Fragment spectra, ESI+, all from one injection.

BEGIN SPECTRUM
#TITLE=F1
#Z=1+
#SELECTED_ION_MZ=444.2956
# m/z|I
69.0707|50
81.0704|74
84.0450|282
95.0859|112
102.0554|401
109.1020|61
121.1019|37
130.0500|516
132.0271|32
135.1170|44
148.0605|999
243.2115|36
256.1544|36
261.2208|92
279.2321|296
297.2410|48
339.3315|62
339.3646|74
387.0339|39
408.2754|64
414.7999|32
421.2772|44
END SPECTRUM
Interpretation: Tentatively 2-(17-carboxyheptadecanoylamino)pentanedioic acid, O=C(O)CCCCCCCCCCCCCCCCC(=O)NC(CCC(=O)O)C(=O)O or a related isomer (C23H41NO7, [M+H]+). Class: Carboxylic acids and derivatives. Estimated probability 0.52. It comes off at 422 s.
Chance of each structure for C23H41NO7 [M+H]+: 2-(17-carboxyheptadecanoylamino)pentanedioic acid, O=C(O)CCCCCCCCCCCCCCCCC(=O)NC(CCC(=O)O)C(=O)O 0.17 | O=C(O)CCC(NC(=O)CCCCCCCC1OC1CCCCCCCCO)C(=O)O (in silico) 0.05 | CCCCCCC(O)CC1OC1CCCCCCCC(=O)NC(CCC(=O)O)C(=O)O (in silico) 0.04 | something else 0.74

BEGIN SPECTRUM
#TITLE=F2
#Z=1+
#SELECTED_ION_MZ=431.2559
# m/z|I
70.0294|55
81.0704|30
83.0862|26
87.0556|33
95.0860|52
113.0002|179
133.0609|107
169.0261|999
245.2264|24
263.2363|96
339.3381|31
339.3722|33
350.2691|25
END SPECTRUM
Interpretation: Best ion formula, uncertain: C22H40O6P+. Another ion of the same compound would help confirm this. Estimated probability 0.90. It comes off at 429 s.

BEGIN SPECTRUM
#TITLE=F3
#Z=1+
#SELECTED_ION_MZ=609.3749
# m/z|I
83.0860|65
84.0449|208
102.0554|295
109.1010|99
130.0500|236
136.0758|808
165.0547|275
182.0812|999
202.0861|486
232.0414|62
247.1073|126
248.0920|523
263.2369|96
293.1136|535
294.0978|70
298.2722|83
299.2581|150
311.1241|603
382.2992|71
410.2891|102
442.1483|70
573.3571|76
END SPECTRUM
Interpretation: Best ion formula, uncertain: C32H53N2O9+. Estimated probability 0.61. It comes off at 438 s.

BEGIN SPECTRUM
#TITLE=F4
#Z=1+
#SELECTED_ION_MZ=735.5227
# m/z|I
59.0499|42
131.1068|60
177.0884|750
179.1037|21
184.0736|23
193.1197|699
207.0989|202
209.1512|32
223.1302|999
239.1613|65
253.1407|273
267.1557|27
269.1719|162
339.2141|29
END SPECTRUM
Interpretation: Formula candidates: C37H76NaO12+ 0.23. Fragments with one fitting formula: 131.1068 C7H15O2+. It comes off at 444 s.

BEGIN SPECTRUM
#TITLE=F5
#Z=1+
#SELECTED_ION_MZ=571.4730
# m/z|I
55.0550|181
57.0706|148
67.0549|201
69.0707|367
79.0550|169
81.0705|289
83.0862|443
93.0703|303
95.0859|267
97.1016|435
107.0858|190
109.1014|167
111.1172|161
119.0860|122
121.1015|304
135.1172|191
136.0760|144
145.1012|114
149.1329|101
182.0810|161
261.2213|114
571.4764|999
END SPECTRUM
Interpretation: Fragments with one fitting formula: 135.1172 C10H15+, 121.1015 C9H13+, 97.1016 C7H13+, 95.0859 C7H11+, 93.0703 C7H9+. It comes off at 445 s.

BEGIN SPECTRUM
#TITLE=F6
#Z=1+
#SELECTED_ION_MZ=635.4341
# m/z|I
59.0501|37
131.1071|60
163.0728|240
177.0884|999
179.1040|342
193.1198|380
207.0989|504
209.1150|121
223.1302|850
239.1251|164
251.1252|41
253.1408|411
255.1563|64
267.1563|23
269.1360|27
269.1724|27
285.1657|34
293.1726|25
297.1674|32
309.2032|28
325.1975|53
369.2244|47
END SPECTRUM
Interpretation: Fragments with one fitting formula: 131.1071 C7H15O2+. It comes off at 447 s.

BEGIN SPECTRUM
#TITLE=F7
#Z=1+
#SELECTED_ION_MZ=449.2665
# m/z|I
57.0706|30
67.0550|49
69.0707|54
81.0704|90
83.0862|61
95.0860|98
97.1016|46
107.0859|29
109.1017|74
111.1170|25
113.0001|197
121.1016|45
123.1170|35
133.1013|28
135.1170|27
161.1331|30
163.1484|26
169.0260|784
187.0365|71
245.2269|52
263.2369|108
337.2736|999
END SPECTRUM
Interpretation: Tentatively CCCCCC=CCC=CCCCCCCCC(=O)OCC(O)COP(=O)(O)OC or a related isomer (C22H41O7P, [M+H]+). Class: Glycerophospholipids. Estimated probability 0.51. It comes off at 449 s.
Chance of each structure for C22H41O7P [M+H]+: CCCCCC=CCC=CCCCCCCCC(=O)OCC(O)COP(=O)(O)OC 0.46 | CCCCCC=CCC=CCCCCCCCC(=O)OC(CO)COP(=O)(O)OC (in silico) 0.06 | something else 0.48

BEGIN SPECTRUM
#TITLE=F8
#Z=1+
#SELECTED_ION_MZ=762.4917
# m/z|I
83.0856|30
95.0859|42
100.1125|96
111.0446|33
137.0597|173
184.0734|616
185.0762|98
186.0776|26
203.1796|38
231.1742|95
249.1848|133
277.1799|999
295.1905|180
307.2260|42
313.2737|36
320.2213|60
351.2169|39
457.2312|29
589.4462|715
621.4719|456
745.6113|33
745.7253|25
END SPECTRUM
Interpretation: Precursor loses C2H8NO4P to 621.4719. Fragments with one fitting formula: 100.1125 C6H14N+. It comes off at 454 s.

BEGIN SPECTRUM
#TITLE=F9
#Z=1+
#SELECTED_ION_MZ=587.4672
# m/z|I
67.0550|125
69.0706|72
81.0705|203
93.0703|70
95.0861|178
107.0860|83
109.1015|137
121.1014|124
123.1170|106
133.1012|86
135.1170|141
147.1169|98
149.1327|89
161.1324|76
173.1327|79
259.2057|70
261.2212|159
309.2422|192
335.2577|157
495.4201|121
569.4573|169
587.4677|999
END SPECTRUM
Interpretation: Best ion formula, uncertain: C37H63O5+. Estimated probability 0.88. It comes off at 457 s.

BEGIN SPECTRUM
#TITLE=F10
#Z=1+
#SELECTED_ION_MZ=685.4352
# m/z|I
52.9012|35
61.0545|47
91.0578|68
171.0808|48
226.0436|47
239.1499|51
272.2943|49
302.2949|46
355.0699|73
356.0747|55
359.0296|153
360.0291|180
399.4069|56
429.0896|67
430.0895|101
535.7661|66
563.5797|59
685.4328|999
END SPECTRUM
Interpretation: The ion is C42H63NaO4P+. Another ion of the same compound would help confirm this. It comes off at 461 s.

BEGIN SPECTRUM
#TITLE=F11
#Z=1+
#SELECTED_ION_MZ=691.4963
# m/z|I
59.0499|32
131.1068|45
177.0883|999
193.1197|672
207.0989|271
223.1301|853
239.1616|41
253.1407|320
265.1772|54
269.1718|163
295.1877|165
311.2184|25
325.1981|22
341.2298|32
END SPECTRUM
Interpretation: No confident match or formula. It comes off at 467 s.

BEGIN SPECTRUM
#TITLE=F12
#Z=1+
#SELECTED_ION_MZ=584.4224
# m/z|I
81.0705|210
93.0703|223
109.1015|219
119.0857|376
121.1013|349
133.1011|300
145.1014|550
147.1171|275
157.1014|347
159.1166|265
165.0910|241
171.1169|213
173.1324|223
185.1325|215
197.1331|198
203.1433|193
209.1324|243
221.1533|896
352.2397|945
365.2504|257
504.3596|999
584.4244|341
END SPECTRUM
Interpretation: Formula candidates: C36H59NO3P+ 0.08. Fragments with one fitting formula: 157.1014 C12H13+, 145.1014 C11H13+, 133.1011 C10H13+, 121.1013 C9H13+, 119.0857 C9H11+. It comes off at 480 s.

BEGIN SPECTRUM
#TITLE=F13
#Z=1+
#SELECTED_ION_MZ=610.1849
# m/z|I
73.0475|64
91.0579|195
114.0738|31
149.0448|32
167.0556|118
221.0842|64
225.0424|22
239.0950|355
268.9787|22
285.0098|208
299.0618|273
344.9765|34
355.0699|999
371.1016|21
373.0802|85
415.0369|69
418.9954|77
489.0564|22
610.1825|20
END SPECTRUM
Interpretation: Likely siloxane background ion. Estimated probability 0.95. It comes off at 481 s.

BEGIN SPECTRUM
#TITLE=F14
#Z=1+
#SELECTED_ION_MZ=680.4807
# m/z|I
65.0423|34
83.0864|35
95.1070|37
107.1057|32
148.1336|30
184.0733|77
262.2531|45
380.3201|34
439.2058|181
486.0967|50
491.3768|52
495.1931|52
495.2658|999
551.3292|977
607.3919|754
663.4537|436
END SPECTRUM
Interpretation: [M+NH4]+ of C42H63O4P, probably Tris(2,4-di-tert-butylphenyl)phosphate, CC(C)(C)c1ccc(OP(=O)(Oc2ccc(C(C)(C)C)cc2C(C)(C)C)Oc2ccc(C(C)(C)C)cc2C(C)(C)C)c(C(C)(C)C)c1. Class: Organic phosphoric acids and derivatives. Estimated probability 0.70. It comes off at 482 s.
Chance of each structure for C42H63O4P [M+NH4]+: Tris(2,4-di-tert-butylphenyl)phosphate, CC(C)(C)c1ccc(OP(=O)(Oc2ccc(C(C)(C)C)cc2C(C)(C)C)Oc2ccc(C(C)(C)C)cc2C(C)(C)C)c(C(C)(C)C)c1 0.70 | tris(3,5-ditert-butylphenyl) phosphate, CC(C)(C)c1cc(OP(=O)(Oc2cc(C(C)(C)C)cc(C(C)(C)C)c2)Oc2cc(C(C)(C)C)cc(C(C)(C)C)c2)cc(C(C)(C)C)c1 0.04 | something else 0.26

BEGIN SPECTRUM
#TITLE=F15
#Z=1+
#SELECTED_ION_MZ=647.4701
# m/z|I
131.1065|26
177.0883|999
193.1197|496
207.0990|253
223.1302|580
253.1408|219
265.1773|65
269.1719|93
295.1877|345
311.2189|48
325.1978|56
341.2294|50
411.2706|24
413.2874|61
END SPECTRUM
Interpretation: Formula candidates: C33H68NaO10+ 0.18. It comes off at 487 s.

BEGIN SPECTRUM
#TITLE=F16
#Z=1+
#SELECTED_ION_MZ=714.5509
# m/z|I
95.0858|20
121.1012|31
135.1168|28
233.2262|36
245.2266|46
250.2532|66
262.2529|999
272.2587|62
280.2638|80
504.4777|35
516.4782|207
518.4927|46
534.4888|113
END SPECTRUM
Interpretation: Likely formula C40H75NO9 ([M+H]+, ion C40H76NO9+). Estimated probability 0.96. It comes off at 504 s.

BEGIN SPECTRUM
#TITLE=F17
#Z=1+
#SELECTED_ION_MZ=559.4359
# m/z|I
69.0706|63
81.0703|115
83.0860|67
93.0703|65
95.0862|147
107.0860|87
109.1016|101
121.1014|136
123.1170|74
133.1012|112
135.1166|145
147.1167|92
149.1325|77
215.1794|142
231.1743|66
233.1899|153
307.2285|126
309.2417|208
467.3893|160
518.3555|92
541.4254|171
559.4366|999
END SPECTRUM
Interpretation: The ion is C35H59O5+. Estimated probability 0.95. It comes off at 508 s.

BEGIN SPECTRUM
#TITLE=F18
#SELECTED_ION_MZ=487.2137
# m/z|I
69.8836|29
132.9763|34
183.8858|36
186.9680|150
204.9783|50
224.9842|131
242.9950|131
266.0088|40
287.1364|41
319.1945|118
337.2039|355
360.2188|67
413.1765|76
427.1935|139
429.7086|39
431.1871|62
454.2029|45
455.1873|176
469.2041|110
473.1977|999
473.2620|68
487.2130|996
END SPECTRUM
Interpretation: Precursor loses H2O to 469.2041, CH4O to 455.1873, C2H4O2 to 427.1935. It comes off at 509 s.

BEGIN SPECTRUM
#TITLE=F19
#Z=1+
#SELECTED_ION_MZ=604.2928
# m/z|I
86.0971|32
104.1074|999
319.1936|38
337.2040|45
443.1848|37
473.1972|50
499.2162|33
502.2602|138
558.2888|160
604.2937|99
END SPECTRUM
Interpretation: Precursor loses CH2O2 to 558.2888. Fragments with one fitting formula: 104.1074 C5H14NO+. It comes off at 509 s.

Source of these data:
Species: Bauhinia tomentosa
Mass spectrometer: Orbitrap Fusion
Preparation in this study: Methanolic extracts of plant tissue analysed on an Orbitrap Fusion mass spectrometer.
Method: Orbitrap Fusion
Material: seed
Extract: methanol
Data set: Moroidin producing plant extracts
